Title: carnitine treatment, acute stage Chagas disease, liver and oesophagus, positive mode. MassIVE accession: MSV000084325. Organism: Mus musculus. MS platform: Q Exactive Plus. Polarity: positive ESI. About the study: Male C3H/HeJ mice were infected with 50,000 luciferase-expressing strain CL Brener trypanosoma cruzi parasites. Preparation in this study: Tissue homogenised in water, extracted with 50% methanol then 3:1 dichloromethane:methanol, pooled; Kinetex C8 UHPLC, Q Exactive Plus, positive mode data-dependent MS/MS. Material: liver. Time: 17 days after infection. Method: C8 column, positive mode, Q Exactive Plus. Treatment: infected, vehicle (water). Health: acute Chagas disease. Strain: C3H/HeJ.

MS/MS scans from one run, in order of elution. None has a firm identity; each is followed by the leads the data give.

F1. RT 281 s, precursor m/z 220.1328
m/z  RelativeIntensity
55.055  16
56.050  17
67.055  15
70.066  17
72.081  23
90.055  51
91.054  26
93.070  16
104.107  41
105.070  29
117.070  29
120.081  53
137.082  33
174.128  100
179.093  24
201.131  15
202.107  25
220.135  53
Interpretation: Neutral losses: CH2O2 to 174.128. Formula candidates: C13H18NO2+ (score 0.86, explains 77%). If right, neutral C13H17NO2, [M+H]+. If C13H18NO2+: fragments: 174.128 C12H16N+, 120.081 C8H10N+, 117.070 C9H9+, 105.070 C8H9+, 104.107 C5H14NO+, 93.070 C7H9+, 91.054 C7H7+, 90.055 C3H8NO2+, 72.081 C4H10N+, 70.066 C4H8N+, 67.055 C5H7+, 56.050 C3H6N+, 55.055 C4H7+.

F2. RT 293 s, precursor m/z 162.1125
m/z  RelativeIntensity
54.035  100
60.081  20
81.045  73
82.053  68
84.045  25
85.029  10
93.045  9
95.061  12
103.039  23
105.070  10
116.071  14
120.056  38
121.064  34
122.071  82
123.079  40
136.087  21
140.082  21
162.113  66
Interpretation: Ion formula probably C7H16NO3+. Some main peaks are unassigned, so the spectrum may be mixed.

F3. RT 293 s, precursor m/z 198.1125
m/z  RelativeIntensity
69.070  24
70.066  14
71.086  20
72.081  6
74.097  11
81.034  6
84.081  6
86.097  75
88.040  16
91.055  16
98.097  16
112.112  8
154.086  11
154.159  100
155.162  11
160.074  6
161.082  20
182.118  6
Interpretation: The ion is C10H16NO3+. Another ion of the same compound would help confirm this. Estimated probability 0.96.
Annotated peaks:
- m/z 69.070 C5H9+
- m/z 70.066 C4H8N+
- m/z 71.086 C5H11+
- m/z 72.081 C4H10N+
- m/z 74.097 C4H12N+
- m/z 81.034 C5H5O+
- m/z 84.081 C5H10N+
- m/z 86.097 C5H12N+
- m/z 88.040 C3H6NO2+
- m/z 91.055 C7H7+
- m/z 98.097 C6H12N+
- m/z 112.112 C7H14N+ (C3H2O3 lost)
- m/z 154.086 C8H12NO2+ (C2H4O lost)

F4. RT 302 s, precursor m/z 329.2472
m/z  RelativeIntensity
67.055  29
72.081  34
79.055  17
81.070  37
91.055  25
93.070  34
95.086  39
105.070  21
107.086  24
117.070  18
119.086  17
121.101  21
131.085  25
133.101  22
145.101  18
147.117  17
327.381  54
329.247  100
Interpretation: The ion is C22H33O2+. Estimated probability 1.00.
Annotated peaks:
- m/z 67.055 C5H7+
- m/z 79.055 C6H7+
- m/z 81.070 C6H9+
- m/z 91.055 C7H7+
- m/z 93.070 C7H9+
- m/z 95.086 C7H11+
- m/z 105.070 C8H9+
- m/z 107.086 C8H11+
- m/z 117.070 C9H9+
- m/z 119.086 C9H11+
- m/z 121.101 C9H13+
- m/z 131.085 C10H11+
- m/z 133.101 C10H13+
- m/z 145.101 C11H13+
- m/z 147.117 C11H15+
- m/z 329.247 C22H33O2+ (precursor)

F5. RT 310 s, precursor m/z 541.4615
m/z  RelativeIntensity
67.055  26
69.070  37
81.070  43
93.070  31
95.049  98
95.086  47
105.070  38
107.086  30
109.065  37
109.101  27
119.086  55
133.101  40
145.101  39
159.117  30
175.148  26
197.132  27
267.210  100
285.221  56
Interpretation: The ion is C36H61O3+. Estimated probability 0.91.
Annotated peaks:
- m/z 67.055 C5H7+
- m/z 69.070 C5H9+
- m/z 81.070 C6H9+
- m/z 93.070 C7H9+
- m/z 95.049 C6H7O+
- m/z 95.086 C7H11+
- m/z 105.070 C8H9+
- m/z 107.086 C8H11+
- m/z 109.065 C7H9O+
- m/z 109.101 C8H13+
- m/z 119.086 C9H11+
- m/z 133.101 C10H13+
- m/z 145.101 C11H13+
- m/z 159.117 C12H15+
- m/z 175.148 C13H19+
- m/z 197.132 C15H17+
- m/z 285.221 C20H29O+
Candidates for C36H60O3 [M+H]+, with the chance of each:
- 16% CCCCCCCCCCCCCCCC(=O)OCC=C(C)C=CC=C(C)C=CC12OC1(C)CCCC2(C)C
- 84% none of these

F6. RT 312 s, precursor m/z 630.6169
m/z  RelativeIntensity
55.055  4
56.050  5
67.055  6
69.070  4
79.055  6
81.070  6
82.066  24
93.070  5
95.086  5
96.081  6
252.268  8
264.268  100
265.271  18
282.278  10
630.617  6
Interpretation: The ion is C42H80NO2+.

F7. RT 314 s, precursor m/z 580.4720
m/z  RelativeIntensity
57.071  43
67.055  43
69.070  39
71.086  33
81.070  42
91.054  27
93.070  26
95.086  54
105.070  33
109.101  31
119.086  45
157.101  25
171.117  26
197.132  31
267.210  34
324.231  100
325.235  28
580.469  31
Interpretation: Small ions: 171.117 C13H15+, 157.101 C12H13+, 119.086 C9H11+, 109.101 C8H13+, 105.070 C8H9+, 95.086 C7H11+, 93.070 C7H9+, 91.054 C7H7+, 81.070 C6H9+, 71.086 C5H11+, 69.070 C5H9+, 67.055 C5H7+, 57.071 C4H9+. Often a marker: 91.054 (benzyl or tropylium); isomers are possible.

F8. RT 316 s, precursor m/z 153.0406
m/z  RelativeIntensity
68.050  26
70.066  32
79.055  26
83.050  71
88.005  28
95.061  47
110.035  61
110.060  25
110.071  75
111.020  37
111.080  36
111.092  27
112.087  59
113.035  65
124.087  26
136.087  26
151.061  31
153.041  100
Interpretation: Neutral losses: HNCO to 110.035. Small ions: 110.035 C4H4N3O+, 83.050 C5H7O+, 79.055 C6H7+.

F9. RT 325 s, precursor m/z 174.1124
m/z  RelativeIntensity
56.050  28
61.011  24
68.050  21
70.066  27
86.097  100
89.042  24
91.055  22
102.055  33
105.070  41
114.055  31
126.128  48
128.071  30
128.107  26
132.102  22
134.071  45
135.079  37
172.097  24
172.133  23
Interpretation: Ion C8H16NO3+, likely [M+H]+ of C8H15NO3; structure open. Estimated probability 0.72.
Annotated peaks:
- m/z 56.050 C3H6N+
- m/z 68.050 C4H6N+
- m/z 70.066 C4H8N+
- m/z 86.097 C5H12N+ (C3H4O3 lost)
- m/z 91.055 C7H7+ (CH9NO3 lost)
- m/z 102.055 C4H8NO2+ (C4H8O lost)
- m/z 114.055 C5H8NO2+ (C3H8O lost)
- m/z 128.071 C6H10NO2+ (C2H6O lost)
- m/z 128.107 C7H14NO+ (CH2O2 lost)
- m/z 132.102 C6H14NO2+ (C2H2O lost)

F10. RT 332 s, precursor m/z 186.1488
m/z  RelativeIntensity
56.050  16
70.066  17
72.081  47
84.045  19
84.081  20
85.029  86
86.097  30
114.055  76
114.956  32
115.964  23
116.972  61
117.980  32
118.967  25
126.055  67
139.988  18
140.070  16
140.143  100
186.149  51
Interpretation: Ion C10H20NO2+, likely [M+H]+ of C10H19NO2; structure open. Estimated probability 0.88.
Annotated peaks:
- m/z 56.050 C3H6N+
- m/z 70.066 C4H8N+
- m/z 72.081 C4H10N+
- m/z 84.045 C4H6NO+
- m/z 84.081 C5H10N+
- m/z 85.029 C4H5O2+
- m/z 86.097 C5H12N+
- m/z 114.055 C5H8NO2+ (C5H12 lost)
- m/z 140.143 C9H18N+ (CH2O2 lost)
- m/z 186.149 C10H20NO2+ (precursor)

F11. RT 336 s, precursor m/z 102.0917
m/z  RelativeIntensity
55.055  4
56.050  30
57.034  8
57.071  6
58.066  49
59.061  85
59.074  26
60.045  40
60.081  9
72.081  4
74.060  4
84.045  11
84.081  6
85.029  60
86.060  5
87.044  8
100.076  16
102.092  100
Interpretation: The ion is C5H12NO+.

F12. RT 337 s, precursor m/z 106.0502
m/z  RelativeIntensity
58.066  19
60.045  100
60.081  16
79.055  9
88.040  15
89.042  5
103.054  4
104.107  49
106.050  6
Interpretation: Ion formula probably C3H8NO3+. Estimated probability 0.64.
Annotated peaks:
- m/z 60.045 C2H6NO+ (CH2O2 lost)
- m/z 88.040 C3H6NO2+ (H2O lost)
- m/z 106.050 C3H8NO3+ (precursor)
Candidates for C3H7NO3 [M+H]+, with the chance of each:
- 40% SERINE, NC(CO)C(=O)O
- 60% none of these

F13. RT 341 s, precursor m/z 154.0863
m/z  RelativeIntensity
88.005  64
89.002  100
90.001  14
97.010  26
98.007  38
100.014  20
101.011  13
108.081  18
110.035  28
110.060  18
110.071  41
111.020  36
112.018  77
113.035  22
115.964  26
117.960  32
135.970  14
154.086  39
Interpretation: Ion formula probably C8H12NO2+. Some main peaks are unassigned, so the spectrum may be mixed.

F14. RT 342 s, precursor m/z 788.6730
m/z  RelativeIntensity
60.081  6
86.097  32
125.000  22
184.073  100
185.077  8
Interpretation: Small ions: 86.097 C5H12N+, 60.081 C3H10N+.

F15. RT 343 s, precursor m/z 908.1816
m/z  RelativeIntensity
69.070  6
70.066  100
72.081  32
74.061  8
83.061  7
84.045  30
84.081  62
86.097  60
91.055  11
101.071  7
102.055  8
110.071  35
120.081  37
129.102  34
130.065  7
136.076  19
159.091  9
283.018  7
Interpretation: Small ions: 130.065 C9H8N+, 120.081 C8H10N+, 110.071 C5H8N3+, 102.055 C4H8NO2+, 101.071 C4H9N2O+, 91.055 C7H7+, 86.097 C5H12N+, 84.081 C5H10N+, 84.045 C4H6NO+, 83.061 C4H7N2+, 74.061 C3H8NO+, 72.081 C4H10N+, 70.066 C4H8N+, 69.070 C5H9+. Often a marker: 120.081 (phenylalanine immonium), 110.071 (histidine immonium), 86.097 (leucine or isoleucine immonium); isomers are possible.
